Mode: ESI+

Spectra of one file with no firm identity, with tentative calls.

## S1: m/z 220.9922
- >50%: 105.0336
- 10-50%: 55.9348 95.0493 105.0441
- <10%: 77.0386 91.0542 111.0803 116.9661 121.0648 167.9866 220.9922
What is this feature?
Formula: undetermined. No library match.

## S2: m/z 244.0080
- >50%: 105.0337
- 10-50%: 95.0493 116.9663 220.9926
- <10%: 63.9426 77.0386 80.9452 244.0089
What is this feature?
Candidate ion formulas, none certain: C8H6NO8+ (score 0.27, explains 46%). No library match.

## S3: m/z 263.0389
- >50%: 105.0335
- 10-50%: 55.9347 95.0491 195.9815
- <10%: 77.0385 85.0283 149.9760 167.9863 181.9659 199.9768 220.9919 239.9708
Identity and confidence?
Fragments with one fitting formula: 95.0491 C6H7O+, 77.0385 C6H5+. Candidate ion formulas, none certain: C9H11O9+ (score 0.49, explains 44%). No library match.

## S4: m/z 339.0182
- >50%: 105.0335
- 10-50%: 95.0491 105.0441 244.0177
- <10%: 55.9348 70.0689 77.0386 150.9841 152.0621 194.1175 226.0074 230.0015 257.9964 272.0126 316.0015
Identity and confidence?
Probably not a sample metabolite as such: iron adduct ion, FeC16H13NO4+.

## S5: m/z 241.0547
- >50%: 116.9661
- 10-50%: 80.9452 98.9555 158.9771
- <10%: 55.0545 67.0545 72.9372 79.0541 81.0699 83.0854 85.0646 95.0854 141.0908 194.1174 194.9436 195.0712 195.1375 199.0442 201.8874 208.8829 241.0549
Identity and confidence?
Fragments with one fitting formula: 81.0699 C6H9+, 55.0545 C4H7+. Formula: undetermined. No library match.

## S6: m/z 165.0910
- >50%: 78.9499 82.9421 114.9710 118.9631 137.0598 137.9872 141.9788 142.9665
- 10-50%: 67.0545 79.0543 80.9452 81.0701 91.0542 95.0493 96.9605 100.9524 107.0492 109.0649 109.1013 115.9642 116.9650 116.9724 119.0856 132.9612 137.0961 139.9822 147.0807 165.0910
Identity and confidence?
Composition C10H13O2+; not identified further. Much of the strong signal is not assigned to this ion.

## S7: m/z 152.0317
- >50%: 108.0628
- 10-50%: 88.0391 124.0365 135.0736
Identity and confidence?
Tentative composition C5H7NNaO3+. Much of the strong signal is not assigned to this ion.

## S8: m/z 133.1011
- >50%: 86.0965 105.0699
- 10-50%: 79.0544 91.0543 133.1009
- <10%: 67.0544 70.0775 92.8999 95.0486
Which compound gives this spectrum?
Mass differences fit C2H4 to 105.0699, C3H6 to 91.0543. Fragments with one fitting formula: 105.0699 C8H9+, 91.0543 C7H7+, 79.0544 C6H7+, 67.0544 C5H7+. Commonly read as 91.0543 (benzyl or tropylium), though other structures fit. Formula: undetermined. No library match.
